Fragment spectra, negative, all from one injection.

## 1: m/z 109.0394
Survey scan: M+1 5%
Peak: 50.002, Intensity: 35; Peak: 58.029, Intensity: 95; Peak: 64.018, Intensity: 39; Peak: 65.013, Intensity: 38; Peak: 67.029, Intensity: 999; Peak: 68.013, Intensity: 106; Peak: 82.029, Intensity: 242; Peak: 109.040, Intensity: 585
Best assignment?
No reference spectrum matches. No confident formula. Neutral losses: HCN to 82.029, C2H2O to 67.029. Fragments with one fitting formula: 82.029 C4H4NO-, 68.013 C3H2NO-, 67.029 C3H3N2-. Elutes at 8.1 min. CE 35.

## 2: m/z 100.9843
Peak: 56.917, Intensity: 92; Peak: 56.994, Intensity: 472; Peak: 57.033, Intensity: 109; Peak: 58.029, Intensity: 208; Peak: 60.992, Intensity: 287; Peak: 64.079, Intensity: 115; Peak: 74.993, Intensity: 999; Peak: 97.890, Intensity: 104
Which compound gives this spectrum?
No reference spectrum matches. No confident formula. Neutral losses: CO2 to 56.994. Elutes at 8.1 min. CE 35.

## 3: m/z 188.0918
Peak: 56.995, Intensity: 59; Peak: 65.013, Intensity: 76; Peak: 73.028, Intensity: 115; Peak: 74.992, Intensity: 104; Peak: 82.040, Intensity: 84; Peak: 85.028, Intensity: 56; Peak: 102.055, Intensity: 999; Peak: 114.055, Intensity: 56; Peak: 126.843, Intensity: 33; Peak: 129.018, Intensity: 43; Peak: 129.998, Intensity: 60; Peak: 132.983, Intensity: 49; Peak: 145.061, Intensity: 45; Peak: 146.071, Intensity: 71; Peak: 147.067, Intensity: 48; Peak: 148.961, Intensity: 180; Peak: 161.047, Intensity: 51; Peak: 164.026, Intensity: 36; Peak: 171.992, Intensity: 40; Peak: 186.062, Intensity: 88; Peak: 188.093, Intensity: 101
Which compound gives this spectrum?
C8H14NO4-; most likely C8H15NO4 as [M-H]-. No structure assigned. Class: Carboxylic acids and derivatives. Elutes at 8.2 min. CE 35.
Assigned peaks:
73.028: C3H5O2-
85.028: C4H5O2-
102.055: C4H8NO2- loss of C4H6O2
114.055: C5H8NO2- loss of C3H6O2
129.018: C5H5O4- loss of C3H9N
188.093: precursor

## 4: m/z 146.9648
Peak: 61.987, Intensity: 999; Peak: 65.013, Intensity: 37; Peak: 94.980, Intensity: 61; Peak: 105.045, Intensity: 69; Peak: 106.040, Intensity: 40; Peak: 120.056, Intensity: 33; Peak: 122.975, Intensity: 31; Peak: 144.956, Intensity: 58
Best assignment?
Reads as inorganic or metal-containing ion. This scan alone may not settle the call. Elutes at 8.2 min. CE 35.

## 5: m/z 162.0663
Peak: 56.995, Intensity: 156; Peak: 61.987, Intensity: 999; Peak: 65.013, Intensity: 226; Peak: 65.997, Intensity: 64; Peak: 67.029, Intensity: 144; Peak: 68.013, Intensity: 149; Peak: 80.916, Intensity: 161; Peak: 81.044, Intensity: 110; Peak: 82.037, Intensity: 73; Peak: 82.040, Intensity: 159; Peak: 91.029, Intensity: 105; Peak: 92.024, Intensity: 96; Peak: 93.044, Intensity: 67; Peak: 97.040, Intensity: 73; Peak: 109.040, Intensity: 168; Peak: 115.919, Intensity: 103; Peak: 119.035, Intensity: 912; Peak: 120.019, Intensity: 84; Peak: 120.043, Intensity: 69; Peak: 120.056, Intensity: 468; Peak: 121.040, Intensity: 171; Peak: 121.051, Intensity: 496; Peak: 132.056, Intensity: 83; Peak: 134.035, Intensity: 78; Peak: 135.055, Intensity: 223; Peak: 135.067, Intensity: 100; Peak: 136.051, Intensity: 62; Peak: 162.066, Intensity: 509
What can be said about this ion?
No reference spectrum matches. No confident formula. Neutral losses: HCN to 135.055, C2H2O to 120.056. Fragments with one fitting formula: 121.051 C5H5N4-, 120.056 C6H6N3-, 119.035 C5H3N4-, 109.040 C5H5N2O-, 93.044 C5H5N2-, 92.024 C4H2N3-, 91.029 C5H3N2-, 82.040 C3H4N3-, 81.044 C4H5N2-, 68.013 C3H2NO-, 67.029 C3H3N2-. Elutes at 8.3 min. CE 35.

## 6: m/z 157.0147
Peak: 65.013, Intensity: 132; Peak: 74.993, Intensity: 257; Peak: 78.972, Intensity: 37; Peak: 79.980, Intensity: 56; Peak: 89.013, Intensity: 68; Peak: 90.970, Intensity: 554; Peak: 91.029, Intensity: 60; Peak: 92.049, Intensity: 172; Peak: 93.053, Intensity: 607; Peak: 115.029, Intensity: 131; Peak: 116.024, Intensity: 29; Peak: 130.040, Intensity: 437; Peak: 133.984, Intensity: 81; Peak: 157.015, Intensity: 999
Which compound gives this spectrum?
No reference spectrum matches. No confident formula. Fragments with one fitting formula: 92.049 C6H6N-, 91.029 C5H3N2-. The spectrum may be mixed. Elutes at 8.3 min. CE 35.

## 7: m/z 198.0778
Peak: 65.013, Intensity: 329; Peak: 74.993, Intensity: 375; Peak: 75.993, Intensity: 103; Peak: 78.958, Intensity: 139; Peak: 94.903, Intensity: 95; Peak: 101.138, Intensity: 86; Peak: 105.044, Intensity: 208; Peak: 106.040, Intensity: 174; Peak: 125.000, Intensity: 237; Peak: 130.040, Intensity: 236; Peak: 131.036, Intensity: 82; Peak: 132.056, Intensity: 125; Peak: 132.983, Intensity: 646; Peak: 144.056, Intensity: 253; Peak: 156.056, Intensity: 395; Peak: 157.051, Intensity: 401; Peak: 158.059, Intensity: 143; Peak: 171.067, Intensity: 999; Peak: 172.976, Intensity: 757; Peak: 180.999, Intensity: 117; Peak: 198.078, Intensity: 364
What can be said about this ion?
C10H8N5-; most likely C10H9N5 as [M-H]-. No structure assigned. This scan alone may not settle the call. Elutes at 8.3 min. CE 35.
Assigned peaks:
65.013: C3HN2-
105.044: C6H5N2- loss of C4H3N3
106.040: C5H4N3- loss of C5H4N2
130.040: C7H4N3- loss of C3H4N2
132.056: C7H6N3- loss of C3H2N2
144.056: C8H6N3- loss of C2H2N2
156.056: C9H6N3- loss of CH2N2
157.051: C8H5N4- loss of C2H3N
158.059: C8H6N4-•
171.067: C9H7N4- loss of HCN
198.078: precursor

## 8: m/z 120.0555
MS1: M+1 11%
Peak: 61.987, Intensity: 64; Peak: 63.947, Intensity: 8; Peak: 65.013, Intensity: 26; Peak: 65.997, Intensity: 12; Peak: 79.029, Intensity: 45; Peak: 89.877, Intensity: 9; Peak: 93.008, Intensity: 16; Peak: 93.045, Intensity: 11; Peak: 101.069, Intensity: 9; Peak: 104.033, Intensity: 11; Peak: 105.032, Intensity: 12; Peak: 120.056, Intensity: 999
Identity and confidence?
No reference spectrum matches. No confident formula. Neutral losses: HCN to 93.045. Fragments with one fitting formula: 93.045 C5H5N2-, 79.029 C4H3N2-. Elutes at 8.3 min. CE 35.

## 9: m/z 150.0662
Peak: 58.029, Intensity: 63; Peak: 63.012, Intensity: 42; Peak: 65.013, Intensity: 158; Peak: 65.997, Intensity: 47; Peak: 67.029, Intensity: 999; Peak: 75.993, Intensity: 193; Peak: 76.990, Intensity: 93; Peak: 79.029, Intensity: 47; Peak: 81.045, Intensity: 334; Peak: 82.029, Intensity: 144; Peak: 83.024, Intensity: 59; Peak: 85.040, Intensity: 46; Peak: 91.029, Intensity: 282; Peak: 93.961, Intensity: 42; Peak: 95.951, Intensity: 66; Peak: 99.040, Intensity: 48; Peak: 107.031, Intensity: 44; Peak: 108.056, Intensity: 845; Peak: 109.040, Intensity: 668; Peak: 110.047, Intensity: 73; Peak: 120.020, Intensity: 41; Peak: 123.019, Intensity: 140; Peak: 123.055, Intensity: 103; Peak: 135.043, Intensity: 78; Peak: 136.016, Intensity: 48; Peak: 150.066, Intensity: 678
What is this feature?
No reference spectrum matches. No confident formula. Neutral losses: HCN to 123.055, C2H2O to 108.056. Fragments with one fitting formula: 123.055 C6H7N2O-, 109.040 C5H5N2O-, 108.056 C5H6N3-, 91.029 C5H3N2-, 83.024 C3H3N2O-, 82.029 C4H4NO-, 81.045 C4H5N2-, 67.029 C3H3N2-, 58.029 C2H4NO-. Elutes at 8.3 min. CE 35.

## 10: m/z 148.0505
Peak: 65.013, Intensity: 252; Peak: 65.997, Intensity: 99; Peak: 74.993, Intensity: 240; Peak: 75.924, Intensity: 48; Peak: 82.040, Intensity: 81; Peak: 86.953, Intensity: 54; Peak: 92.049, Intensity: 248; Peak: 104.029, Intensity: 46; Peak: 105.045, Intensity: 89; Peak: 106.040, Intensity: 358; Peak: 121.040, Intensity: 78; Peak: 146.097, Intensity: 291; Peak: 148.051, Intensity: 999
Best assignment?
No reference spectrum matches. No confident formula. Neutral losses: C2H2O to 106.040. Fragments with one fitting formula: 106.040 C5H4N3-, 105.045 C6H5N2-, 92.049 C6H6N-, 82.040 C3H4N3-. The spectrum may be mixed. Elutes at 8.3 min. CE 35.

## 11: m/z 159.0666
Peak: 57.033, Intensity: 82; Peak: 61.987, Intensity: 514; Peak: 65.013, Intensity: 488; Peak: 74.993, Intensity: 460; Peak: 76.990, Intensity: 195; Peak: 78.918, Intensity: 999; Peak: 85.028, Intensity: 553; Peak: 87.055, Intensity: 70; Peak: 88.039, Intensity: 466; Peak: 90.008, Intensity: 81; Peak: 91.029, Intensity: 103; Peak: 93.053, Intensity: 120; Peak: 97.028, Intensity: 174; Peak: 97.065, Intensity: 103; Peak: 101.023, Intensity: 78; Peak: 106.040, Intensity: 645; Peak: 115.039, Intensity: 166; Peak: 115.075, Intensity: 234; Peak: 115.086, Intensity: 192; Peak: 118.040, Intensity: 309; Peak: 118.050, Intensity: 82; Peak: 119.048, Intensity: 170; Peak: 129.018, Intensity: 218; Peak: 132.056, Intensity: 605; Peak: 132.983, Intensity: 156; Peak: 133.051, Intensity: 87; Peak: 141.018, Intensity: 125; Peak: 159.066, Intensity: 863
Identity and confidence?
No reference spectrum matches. No confident formula. Neutral losses: HCN to 132.056, CO2 to 115.075. Fragments with one fitting formula: 133.051 C6H5N4-, 132.056 C7H6N3-, 129.018 C5H5O4-, 118.040 C6H4N3-, 115.075 C6H11O2-, 115.039 C5H7O3-, 106.040 C5H4N3-, 101.023 C4H5O3-, 91.029 C5H3N2-, 85.028 C4H5O2-, 57.033 C3H5O-. Elutes at 8.3 min. CE 35.

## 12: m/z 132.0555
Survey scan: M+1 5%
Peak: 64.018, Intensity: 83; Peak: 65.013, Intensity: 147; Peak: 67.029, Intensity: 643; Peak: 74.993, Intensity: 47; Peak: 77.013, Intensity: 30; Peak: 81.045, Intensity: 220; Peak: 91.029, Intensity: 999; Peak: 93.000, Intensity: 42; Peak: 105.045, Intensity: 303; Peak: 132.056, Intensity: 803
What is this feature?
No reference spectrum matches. No confident formula. Neutral losses: HCN to 105.045. Fragments with one fitting formula: 105.045 C6H5N2-, 91.029 C5H3N2-. Elutes at 8.4 min. CE 35.

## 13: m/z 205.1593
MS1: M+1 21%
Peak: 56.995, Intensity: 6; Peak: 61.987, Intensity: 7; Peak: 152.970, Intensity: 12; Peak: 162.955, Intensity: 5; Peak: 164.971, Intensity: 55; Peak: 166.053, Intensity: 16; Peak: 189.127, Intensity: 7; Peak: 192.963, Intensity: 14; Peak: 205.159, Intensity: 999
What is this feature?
Ion formula probably C14H21O-. This scan alone may not settle the call. Elutes at 8.4 min. CE 35.

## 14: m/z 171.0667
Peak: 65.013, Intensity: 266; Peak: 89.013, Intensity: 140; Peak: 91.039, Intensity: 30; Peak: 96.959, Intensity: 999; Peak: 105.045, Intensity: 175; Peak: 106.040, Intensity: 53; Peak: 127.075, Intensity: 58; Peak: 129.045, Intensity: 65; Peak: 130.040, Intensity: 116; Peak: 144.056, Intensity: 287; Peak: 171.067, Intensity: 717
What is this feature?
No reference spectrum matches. No confident formula. Fragments with one fitting formula: 130.040 C7H4N3-, 129.045 C8H5N2-, 127.075 C7H11O2-. The spectrum may be mixed. Elutes at 8.4 min. CE 35.

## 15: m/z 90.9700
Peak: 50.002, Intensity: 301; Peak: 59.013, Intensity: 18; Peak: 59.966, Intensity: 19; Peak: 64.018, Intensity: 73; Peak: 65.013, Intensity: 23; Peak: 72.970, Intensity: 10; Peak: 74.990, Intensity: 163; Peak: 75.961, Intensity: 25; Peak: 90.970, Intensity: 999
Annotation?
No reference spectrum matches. No confident formula. Elutes at 8.4 min. CE 35.

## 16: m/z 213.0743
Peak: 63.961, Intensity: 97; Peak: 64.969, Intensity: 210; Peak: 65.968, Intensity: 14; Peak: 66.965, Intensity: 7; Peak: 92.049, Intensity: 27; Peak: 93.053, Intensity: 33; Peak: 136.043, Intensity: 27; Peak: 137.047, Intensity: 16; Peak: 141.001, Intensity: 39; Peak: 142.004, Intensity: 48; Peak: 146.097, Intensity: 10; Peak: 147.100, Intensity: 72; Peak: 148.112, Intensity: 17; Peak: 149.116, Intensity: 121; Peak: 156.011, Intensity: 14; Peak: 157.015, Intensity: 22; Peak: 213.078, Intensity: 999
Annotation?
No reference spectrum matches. No confident formula. Fragments with one fitting formula: 92.049 C6H6N-. The spectrum may be mixed. Elutes at 8.4 min. CE 35.

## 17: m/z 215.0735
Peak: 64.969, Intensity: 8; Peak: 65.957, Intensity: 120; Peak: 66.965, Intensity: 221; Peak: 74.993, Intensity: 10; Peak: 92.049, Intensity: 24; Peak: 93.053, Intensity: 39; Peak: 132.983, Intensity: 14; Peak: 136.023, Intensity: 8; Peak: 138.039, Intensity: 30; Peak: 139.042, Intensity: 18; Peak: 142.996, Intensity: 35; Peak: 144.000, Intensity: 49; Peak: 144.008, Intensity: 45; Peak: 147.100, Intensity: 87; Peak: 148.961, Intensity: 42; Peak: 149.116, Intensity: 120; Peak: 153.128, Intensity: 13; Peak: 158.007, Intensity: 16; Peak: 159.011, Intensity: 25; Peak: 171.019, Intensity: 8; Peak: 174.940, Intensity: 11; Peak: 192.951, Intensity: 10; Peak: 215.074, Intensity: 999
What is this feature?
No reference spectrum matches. No confident formula. Elutes at 8.4 min. CE 35.

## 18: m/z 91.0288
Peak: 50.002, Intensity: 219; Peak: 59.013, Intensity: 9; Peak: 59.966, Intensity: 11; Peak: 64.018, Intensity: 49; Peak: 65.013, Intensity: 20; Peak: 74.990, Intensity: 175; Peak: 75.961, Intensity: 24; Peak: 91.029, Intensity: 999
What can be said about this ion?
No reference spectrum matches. No confident formula. Fragments with one fitting formula: 64.018 C4H2N-. The spectrum may be mixed. Elutes at 8.4 min. CE 35.

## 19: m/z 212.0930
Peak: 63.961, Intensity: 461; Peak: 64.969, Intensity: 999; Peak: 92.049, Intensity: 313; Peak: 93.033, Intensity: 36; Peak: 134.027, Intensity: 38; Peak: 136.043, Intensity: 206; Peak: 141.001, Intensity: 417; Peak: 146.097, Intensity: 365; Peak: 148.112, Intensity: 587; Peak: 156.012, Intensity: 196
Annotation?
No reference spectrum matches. No confident formula. Fragments with one fitting formula: 148.112 C10H14N-, 146.097 C10H12N-, 92.049 C6H6N-. The spectrum may be mixed. Elutes at 8.4 min. CE 35.

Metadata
Acquired on: Q Exactive
Sample: setting: Puget Sound seawater, 8 m depth, summer; time: 48 hours; method: HILIC negative mode DDA; material: marine particulate matter on filter; dose: 90 nM; treatment: 13C7,15N-labelled homarine; latitude and longitude as deposited: 48.15 N, 123.01 W
Project: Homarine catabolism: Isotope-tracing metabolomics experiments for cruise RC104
